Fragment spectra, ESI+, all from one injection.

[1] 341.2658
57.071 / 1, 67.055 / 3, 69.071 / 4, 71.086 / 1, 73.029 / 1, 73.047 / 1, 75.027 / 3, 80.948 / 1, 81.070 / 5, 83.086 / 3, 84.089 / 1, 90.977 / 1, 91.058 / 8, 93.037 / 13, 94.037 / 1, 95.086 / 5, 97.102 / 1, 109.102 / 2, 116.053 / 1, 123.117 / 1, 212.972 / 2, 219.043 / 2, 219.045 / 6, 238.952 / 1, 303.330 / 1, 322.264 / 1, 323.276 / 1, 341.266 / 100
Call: By mass alone: 123.117 C9H15+, 109.102 C8H13+, 97.102 C7H13+, 95.086 C7H11+, 83.086 C6H11+, 81.070 C6H9+, 69.071 C5H9+, 67.055 C5H7+. Retention 2011 s.

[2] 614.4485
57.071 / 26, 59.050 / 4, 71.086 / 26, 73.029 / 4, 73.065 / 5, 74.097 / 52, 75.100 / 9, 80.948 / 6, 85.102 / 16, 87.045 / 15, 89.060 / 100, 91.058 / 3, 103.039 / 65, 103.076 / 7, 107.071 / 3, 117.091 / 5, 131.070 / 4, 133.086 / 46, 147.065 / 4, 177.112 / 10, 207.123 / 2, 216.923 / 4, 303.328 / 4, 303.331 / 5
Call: The ion is C30H64NO11+. This scan alone may not settle the call. Retention 2051 s.

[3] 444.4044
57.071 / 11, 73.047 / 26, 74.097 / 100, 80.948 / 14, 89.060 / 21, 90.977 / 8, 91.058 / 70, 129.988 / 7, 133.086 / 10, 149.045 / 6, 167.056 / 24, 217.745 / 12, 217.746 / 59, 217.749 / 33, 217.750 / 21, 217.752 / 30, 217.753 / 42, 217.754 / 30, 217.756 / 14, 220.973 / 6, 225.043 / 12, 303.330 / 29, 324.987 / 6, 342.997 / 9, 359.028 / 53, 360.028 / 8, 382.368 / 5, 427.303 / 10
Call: By mass alone: 149.045 C5H9O5+, 133.086 C6H13O3+, 89.060 C4H9O2+, 74.097 C4H12N+. Retention 2056 s.

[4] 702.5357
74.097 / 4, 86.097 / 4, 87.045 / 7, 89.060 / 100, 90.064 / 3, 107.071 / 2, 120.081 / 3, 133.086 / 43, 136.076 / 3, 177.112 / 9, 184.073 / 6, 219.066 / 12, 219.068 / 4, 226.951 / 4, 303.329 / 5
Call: Assigned ions: 219.066 C12H11O4+, 177.112 C8H17O4+, 133.086 C6H13O3+, 89.060 C4H9O2+, 87.045 C4H7O2+. Tentative composition C35H76NO12+. Retention 2070 s.
Chance of each structure for C35H72O12 [M+NH4]+: CCCCCCCCCCCCCOCCOCCOCCOCCOCCOCCOCCOCCOCCOCCOCCO 0.41; not listed 0.59

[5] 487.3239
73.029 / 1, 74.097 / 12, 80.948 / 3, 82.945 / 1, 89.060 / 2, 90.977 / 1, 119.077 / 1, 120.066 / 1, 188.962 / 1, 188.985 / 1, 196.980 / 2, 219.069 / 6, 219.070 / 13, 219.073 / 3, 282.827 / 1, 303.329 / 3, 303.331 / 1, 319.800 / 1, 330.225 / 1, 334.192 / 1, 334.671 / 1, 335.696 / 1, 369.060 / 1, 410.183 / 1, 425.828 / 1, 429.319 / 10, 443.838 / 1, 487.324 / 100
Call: By mass alone: 120.066 C4H10NO3+, 89.060 C4H9O2+, 74.097 C4H12N+, 73.029 C3H5O2+. Retention 2072 s.

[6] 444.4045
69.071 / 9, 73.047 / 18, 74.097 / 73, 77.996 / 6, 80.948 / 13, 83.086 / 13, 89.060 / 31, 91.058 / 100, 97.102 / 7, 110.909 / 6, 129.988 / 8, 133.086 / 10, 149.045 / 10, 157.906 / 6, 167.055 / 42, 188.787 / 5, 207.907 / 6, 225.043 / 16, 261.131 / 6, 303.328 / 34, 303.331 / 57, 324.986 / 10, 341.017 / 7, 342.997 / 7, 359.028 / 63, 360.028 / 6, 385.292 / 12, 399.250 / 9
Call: Tentative composition C26H54NO4+. This scan alone may not settle the call. Retention 2089 s.

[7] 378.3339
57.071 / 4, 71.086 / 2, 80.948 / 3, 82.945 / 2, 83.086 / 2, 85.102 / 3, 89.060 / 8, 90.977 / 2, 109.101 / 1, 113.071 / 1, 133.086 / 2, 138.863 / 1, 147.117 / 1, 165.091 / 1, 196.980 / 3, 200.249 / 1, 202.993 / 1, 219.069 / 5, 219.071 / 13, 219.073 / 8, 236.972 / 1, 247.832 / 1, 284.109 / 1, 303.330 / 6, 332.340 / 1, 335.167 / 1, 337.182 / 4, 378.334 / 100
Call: By mass alone: 147.117 C11H15+, 133.086 C6H13O3+, 113.071 C5H9N2O+, 109.101 C8H13+, 89.060 C4H9O2+, 85.102 C6H13+, 83.086 C6H11+, 71.086 C5H11+. Retention 2096 s.

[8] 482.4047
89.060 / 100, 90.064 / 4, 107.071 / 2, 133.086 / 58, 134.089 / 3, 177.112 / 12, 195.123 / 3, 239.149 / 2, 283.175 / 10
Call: C25H56NO7+; most likely C25H52O7 as [M+NH4]+. No structure assigned. Likely class: Organooxygen compounds. Retention 2105 s.
Chance of each structure for C25H52O7 [M+NH4]+: CCCCCCCCCCCCCOCCOCCOCCOCCOCCOCCO 0.27; CCCCCCCCCCCC(C)OCCOCCOCCOCCOCCOCCO (in silico) 0.08; not listed 0.65

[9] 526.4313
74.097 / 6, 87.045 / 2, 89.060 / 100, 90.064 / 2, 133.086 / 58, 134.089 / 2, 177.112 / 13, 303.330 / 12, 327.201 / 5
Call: Tentative composition C27H60NO8+. Likely class: Organooxygen compounds. Retention 2156 s.
Chance of each structure for C27H56O8 [M+NH4]+: CCCCCCCCCCCCCOCCOCCOCCOCCOCCOCCOCCO 0.12; CC(C)CCCCCCCCCCOCCOCCOCCOCCOCCOCCOCCO 0.03; CCCCCCCCCCCC(C)OCCOCCOCCOCCOCCOCCOCCO (in silico) 0.03; not listed 0.82

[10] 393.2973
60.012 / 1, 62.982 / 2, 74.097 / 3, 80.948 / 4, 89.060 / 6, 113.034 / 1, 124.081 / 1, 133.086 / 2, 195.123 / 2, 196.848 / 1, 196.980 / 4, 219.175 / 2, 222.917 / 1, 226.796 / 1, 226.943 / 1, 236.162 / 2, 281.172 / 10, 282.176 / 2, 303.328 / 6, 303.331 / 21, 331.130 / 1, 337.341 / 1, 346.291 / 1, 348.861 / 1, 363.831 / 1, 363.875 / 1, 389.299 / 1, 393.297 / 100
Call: The ion is C22H42NaO4+. This scan alone may not settle the call. Retention 2172 s.

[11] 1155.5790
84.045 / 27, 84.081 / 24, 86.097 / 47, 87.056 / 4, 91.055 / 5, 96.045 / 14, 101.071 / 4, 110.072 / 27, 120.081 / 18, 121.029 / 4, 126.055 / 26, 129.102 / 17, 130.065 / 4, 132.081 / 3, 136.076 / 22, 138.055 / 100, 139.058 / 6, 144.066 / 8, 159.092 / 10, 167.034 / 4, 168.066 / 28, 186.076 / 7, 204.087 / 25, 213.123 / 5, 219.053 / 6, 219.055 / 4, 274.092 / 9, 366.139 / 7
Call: By mass alone: 168.066 C8H10NO3+, 138.055 C7H8NO2+, 136.076 C8H10NO+, 126.055 C6H8NO2+, 110.072 C5H8N3+, 86.097 C5H12N+, 84.081 C5H10N+, 84.045 C4H6NO+. Retention 2191 s.

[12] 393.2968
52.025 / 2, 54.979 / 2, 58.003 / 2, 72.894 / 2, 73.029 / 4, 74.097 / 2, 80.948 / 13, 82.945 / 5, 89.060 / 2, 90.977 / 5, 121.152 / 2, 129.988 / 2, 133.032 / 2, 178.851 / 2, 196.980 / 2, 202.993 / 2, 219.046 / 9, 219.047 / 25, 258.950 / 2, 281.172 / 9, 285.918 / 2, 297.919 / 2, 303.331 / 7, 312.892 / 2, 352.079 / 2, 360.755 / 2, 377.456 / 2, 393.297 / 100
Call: Tentative composition C22H42NaO4+. This spectrum alone may not be enough to confirm it. Retention 2208 s.

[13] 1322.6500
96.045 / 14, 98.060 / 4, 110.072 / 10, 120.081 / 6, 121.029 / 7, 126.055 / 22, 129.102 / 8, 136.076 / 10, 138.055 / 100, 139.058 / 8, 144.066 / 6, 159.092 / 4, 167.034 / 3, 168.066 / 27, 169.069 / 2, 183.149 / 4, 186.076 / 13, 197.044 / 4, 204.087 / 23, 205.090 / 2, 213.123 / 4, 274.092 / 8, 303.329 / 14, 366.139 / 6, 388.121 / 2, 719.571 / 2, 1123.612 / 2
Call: By mass alone: 168.066 C8H10NO3+, 144.066 C6H10NO3+, 138.055 C7H8NO2+, 136.076 C8H10NO+, 126.055 C6H8NO2+, 120.081 C8H10N+, 110.072 C5H8N3+, 96.045 C5H6NO+. Retention 2210 s.

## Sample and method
Organism: Vipera
MS platform: Q Exactive HF
Preparation in this study: Venom samples analysed native or reduced with TCEP; top-down LC-MS/MS on Q Exactive HF.
Material: venom
Treatment: reduced with TCEP
Study: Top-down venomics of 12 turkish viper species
